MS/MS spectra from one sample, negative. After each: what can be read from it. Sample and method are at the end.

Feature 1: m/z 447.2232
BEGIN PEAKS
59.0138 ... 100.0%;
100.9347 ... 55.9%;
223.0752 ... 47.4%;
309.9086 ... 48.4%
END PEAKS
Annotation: Tentative composition C21H35O10-. This scan alone may not settle the call. It comes off at 18.1 min. Collision energy 30.

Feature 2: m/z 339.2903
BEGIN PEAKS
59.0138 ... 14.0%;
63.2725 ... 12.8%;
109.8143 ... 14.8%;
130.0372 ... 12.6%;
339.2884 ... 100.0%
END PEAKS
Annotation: Tentative composition C21H39O3-. This scan alone may not settle the call. The spectrum may be mixed. It comes off at 18.1 min. Collision energy 30.

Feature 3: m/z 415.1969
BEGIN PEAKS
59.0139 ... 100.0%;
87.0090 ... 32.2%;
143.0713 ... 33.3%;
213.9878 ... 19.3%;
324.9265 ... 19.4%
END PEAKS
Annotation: The ion is C20H31O9-. This scan alone may not settle the call. The spectrum may be mixed. It comes off at 18.1 min. Collision energy 30.
Assigned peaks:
- m/z 59.0139 C2H3O2-
- m/z 87.0090 C3H3O3-
- m/z 143.0713 C7H11O3-

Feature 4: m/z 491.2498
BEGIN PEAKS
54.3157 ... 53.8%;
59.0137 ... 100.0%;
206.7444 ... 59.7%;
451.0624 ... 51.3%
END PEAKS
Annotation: Tentative composition C23H39O11-. Another ion of the same compound would help confirm this. Much of the strong signal is not assigned to this ion. It comes off at 18.2 min. Collision energy 30.

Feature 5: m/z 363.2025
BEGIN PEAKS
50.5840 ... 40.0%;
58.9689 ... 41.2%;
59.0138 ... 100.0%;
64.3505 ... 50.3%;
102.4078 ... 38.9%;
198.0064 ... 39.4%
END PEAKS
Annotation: The ion is C17H31O8-. This scan alone may not settle the call. Much of the strong signal is not assigned to this ion. It comes off at 18.2 min. Collision energy 30.

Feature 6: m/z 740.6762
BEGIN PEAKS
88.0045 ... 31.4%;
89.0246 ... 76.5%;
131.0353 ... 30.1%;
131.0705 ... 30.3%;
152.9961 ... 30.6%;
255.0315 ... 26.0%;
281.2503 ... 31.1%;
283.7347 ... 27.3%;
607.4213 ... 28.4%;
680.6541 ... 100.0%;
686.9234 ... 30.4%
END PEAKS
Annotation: Likely the lipid Cer 43:0;O3 (C43H87NO4, [M+CH3COO]-). It comes off at 18.2 min. Collision energy 30.
Assigned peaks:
- m/z 88.0045 C2H2NO3-
- m/z 89.0246 C3H5O3-
- m/z 131.0353 C5H7O4-
- m/z 131.0705 C6H11O3-
- m/z 680.6541 C43H86NO4- (loss of C2H4O2)

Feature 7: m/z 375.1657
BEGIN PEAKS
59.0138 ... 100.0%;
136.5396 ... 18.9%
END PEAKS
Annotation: The ion is C17H27O9-. This scan alone may not settle the call. The spectrum may be mixed. It comes off at 18.2 min. Collision energy 30.
Assigned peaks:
- m/z 59.0138 C2H3O2-

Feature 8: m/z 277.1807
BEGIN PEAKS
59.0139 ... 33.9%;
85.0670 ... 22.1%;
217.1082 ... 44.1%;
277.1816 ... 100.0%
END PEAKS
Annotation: Tentative composition C17H25O3-. The spectrum may be mixed. It comes off at 18.2 min. Collision energy 30.

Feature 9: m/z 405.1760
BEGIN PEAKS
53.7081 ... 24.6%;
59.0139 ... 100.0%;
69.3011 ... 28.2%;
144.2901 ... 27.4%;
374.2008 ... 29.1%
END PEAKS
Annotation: Tentative composition C18H29O10-. This scan alone may not settle the call. The spectrum may be mixed. It comes off at 18.2 min. Collision energy 30.

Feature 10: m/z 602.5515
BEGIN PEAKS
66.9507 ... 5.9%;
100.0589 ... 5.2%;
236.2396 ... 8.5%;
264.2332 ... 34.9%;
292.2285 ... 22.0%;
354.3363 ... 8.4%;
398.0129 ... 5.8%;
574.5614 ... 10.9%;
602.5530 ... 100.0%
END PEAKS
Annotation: Tentatively the lipid Cer 39:3;O2 (C39H73NO3, [M-H]-). It comes off at 18.2 min. Collision energy 30.
Assigned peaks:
- m/z 264.2332 C17H30NO-
- m/z 292.2285 C18H30NO2-
- m/z 602.5530 precursor

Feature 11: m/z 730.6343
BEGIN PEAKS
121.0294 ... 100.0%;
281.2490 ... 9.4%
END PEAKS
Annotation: Tentatively the lipid Cer 41:0;O4 (C41H83NO5, [M+CH3COO]-). What was isolated is the M+2 isotope of that ion. It comes off at 18.2 min. Collision energy 30.

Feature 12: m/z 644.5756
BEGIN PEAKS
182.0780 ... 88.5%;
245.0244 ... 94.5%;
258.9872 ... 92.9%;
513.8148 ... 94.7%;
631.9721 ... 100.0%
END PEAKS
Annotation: Reads as inorganic or metal-containing ion. It comes off at 18.2 min. Collision energy 30.

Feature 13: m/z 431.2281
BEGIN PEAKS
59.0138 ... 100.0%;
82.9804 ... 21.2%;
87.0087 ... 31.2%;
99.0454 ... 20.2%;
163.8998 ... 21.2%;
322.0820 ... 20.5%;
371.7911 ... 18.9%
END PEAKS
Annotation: The ion is C21H35O9-. This scan alone may not settle the call. It comes off at 18.2 min. Collision energy 30.
Assigned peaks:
- m/z 59.0138 C2H3O2-
- m/z 87.0087 C3H3O3-
- m/z 99.0454 C5H7O2-

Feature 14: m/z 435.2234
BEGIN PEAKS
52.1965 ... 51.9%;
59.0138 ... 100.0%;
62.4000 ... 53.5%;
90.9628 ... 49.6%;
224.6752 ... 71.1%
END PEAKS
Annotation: Tentative composition C20H35O10-. This scan alone may not settle the call. Much of the strong signal is not assigned to this ion. It comes off at 18.2 min. Collision energy 30.

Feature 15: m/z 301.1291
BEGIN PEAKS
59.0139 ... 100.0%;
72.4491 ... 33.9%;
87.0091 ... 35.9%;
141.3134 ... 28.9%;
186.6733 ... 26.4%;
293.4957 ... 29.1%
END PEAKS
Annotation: The ion is C14H21O7-. The spectrum may be mixed. It comes off at 18.2 min. Collision energy 30.
Assigned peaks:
- m/z 59.0139 C2H3O2-
- m/z 87.0091 C3H3O3-

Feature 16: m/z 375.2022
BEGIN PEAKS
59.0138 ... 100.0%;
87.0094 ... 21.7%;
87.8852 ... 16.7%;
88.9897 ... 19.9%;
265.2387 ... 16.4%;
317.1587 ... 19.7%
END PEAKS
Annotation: Tentative composition C18H31O8-. The spectrum may be mixed. It comes off at 18.2 min. Collision energy 30.
Assigned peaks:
- m/z 59.0138 C2H3O2-
- m/z 87.0094 C3H3O3-

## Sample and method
Organism or sample type: Caenorhabditis elegans
Instrument: Thermo Orbitrap ID-X Tribrid
Study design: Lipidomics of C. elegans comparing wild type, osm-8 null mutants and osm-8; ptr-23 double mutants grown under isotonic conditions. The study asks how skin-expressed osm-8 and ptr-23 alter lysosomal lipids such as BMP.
Time: day 1 adult
Material: whole worms (day 1 adults)
Medium: NGM plates with OP50, 51 mM NaCl
Genotype: wild type
Method: negative mode lipidomics, C18
Data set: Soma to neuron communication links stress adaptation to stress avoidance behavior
